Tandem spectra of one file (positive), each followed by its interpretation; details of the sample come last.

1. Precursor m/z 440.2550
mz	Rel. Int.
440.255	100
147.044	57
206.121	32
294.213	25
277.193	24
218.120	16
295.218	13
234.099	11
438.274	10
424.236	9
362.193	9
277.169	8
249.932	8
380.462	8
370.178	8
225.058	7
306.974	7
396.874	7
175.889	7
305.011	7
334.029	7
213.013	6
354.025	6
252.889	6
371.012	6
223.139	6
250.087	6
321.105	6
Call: Ion formula probably C25H34N3O4+. Retention 2.9 min.

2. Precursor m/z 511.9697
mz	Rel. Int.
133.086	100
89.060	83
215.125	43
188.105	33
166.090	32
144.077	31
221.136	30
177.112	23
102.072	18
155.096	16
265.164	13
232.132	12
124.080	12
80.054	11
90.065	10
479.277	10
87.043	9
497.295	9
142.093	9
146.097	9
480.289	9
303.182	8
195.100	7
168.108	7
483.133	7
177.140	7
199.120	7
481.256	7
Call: Fragments with one fitting formula: 146.097 C10H12N+, 89.060 C4H9O2+, 87.043 C4H7O2+. Often a marker: 89.060 (polyethylene glycol unit); isomers are possible. Retention 3.8 min.

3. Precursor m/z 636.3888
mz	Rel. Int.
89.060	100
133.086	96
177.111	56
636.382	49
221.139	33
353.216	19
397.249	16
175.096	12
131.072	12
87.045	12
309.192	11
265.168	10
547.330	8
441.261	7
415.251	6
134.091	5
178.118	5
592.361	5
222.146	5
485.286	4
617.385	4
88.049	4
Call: Fragments with one fitting formula: 133.086 C6H13O3+, 89.060 C4H9O2+, 87.045 C4H7O2+. Often a marker: 133.086 (polyethylene glycol unit), 89.060 (polyethylene glycol unit); isomers are possible. Retention 3.0 min.

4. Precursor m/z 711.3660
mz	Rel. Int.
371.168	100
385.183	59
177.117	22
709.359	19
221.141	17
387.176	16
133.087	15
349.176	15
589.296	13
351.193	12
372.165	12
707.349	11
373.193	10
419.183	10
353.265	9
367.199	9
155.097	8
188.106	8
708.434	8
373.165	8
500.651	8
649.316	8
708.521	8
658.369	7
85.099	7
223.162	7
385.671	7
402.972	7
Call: Fragments with one fitting formula: 133.087 C6H13O3+. Often a marker: 133.087 (polyethylene glycol unit); isomers are possible. Retention 5.7 min.

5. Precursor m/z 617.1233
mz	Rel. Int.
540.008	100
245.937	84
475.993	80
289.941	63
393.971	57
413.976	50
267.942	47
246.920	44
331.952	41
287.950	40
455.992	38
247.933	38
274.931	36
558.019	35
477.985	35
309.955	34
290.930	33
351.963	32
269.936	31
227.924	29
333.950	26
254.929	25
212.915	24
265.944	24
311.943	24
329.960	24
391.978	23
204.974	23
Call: Likely inorganic or metal-containing ion. (p = 0.80). Retention 5.0 min.

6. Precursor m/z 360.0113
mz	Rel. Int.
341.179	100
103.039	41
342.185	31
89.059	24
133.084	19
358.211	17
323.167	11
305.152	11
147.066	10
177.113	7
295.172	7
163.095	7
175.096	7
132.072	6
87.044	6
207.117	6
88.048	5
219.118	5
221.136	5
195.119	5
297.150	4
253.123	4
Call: Fragments with one fitting formula: 103.039 C4H7O3+, 89.059 C4H9O2+, 87.044 C4H7O2+. Often a marker: 89.059 (polyethylene glycol unit); isomers are possible. Retention 2.4 min.

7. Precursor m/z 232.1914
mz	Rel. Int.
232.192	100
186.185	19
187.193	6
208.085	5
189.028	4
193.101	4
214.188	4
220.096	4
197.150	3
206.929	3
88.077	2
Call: Ion formula C12H26NO3+; adduct and structure open. This scan alone may not settle the call. Retention 3.3 min.

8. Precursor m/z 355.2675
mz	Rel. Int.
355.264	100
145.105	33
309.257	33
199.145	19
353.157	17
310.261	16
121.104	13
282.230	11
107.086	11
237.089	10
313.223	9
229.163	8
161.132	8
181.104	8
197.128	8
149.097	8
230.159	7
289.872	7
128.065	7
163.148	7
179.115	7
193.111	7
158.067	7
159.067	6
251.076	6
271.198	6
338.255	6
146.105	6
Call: Fragments with one fitting formula: 163.148 C12H19+, 149.097 C10H13O+, 107.086 C8H11+. Retention 5.1 min.

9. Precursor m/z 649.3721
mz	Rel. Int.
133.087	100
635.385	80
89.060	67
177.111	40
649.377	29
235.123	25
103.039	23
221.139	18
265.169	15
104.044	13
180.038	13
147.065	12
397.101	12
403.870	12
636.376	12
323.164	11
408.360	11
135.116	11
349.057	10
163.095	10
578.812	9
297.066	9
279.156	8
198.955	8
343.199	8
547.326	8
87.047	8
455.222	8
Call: Fragments with one fitting formula: 135.116 C10H15+, 103.039 C4H7O3+, 89.060 C4H9O2+. Often a marker: 89.060 (polyethylene glycol unit); isomers are possible. Retention 3.1 min.

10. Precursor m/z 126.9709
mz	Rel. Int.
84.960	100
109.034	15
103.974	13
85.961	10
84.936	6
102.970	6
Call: Ion formula probably C2H5ClO2P+. (p = 0.69). Retention 1.3 min.

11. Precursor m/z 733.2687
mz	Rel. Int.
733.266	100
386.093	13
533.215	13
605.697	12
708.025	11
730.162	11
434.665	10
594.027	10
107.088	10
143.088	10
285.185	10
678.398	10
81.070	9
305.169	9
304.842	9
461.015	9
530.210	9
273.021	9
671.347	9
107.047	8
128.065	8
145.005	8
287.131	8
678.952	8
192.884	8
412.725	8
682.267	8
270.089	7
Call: Ion formula probably C34H46NaO16+. This scan alone may not settle the call. Retention 4.4 min.

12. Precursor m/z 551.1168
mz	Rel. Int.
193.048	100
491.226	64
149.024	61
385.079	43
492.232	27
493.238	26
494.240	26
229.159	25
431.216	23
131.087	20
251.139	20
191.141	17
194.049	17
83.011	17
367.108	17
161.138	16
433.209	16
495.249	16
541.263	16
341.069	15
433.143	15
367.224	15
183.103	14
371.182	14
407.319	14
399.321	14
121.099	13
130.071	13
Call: Ion formula probably C28H23O12+. This scan alone may not settle the call. Retention 5.0 min.

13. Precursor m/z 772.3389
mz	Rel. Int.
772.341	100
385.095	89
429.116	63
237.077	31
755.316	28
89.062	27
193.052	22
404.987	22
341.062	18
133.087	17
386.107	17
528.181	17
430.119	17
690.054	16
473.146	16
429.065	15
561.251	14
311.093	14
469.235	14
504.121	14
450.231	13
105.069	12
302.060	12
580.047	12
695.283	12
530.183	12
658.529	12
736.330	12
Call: Fragments with one fitting formula: 133.087 C6H13O3+, 105.069 C8H9+. Often a marker: 133.087 (polyethylene glycol unit); isomers are possible. Retention 4.5 min.

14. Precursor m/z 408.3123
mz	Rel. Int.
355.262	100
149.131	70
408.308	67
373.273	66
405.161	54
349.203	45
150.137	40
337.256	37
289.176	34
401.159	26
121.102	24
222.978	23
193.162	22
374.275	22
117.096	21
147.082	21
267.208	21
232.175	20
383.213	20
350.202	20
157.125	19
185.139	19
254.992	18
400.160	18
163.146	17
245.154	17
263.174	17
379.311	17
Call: Ion formula probably C24H42NO4+. Some main peaks are unassigned, so the spectrum may be mixed. Retention 5.4 min.

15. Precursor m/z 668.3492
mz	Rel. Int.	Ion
193.050	100	C10H9O4+
668.349	95	C30H54NO15+ precursor
237.076	89	C12H13O5+
149.023	40	C8H5O3+
133.084	34
281.099	23
89.060	21	C4H9O2+
238.088	20
651.319	20	C30H51O15+ (loss of NH3)
194.053	16
576.343	15
265.165	13	C12H25O6+
652.327	12	C30H52O15+•
373.704	12
451.000	12
596.344	11
576.081	11
177.088	10
150.022	10
195.060	10
233.074	10
221.139	9	C10H21O5+
186.126	9
485.186	9	C19H33O14+
87.048	8
439.169	8
180.879	8
650.087	8
Call: Likely formula C30H50O15 ([M+NH4]+, ion C30H54NO15+). This scan alone may not settle the call. (p = 0.90). Retention 3.7 min.

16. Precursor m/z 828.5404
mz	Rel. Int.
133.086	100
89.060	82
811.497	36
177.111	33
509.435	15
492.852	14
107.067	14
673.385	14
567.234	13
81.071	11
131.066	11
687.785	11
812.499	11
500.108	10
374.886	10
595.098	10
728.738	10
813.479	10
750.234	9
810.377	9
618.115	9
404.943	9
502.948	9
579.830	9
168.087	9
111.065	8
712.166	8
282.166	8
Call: Fragments with one fitting formula: 133.086 C6H13O3+, 111.065 C4H7N4+, 89.060 C4H9O2+. Often a marker: 133.086 (polyethylene glycol unit), 89.060 (polyethylene glycol unit); isomers are possible. Retention 3.3 min.

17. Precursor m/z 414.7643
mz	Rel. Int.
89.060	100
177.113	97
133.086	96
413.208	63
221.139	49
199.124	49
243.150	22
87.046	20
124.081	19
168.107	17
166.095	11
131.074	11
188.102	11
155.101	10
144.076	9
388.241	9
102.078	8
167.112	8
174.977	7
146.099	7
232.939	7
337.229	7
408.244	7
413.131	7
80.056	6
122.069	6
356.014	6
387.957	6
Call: Fragments with one fitting formula: 144.076 C5H10N3O2+, 89.060 C4H9O2+. Often a marker: 89.060 (polyethylene glycol unit); isomers are possible. Retention 3.3 min.

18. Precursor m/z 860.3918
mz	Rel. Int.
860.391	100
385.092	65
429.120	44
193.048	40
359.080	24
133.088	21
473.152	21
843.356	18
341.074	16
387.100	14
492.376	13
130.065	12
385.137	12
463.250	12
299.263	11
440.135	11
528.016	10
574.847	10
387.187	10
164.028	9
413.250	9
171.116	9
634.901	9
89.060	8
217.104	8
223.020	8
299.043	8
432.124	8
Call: Fragments with one fitting formula: 171.116 C13H15+, 130.065 C9H8N+, 89.060 C4H9O2+. Often a marker: 130.065 (indole methylene); isomers are possible. Retention 4.5 min.

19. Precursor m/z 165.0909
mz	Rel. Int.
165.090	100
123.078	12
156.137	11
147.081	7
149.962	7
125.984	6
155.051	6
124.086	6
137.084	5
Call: Ion formula probably C10H13O2+. Retention 4.3 min.

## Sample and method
Organism or sample type: Homo sapiens
Acquired on: maXis
Study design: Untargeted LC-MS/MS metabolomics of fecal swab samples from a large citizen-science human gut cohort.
Material: feces
Extract: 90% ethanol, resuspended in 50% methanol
Clinical group: healthy
Dataset: AmericanGut3K dataset
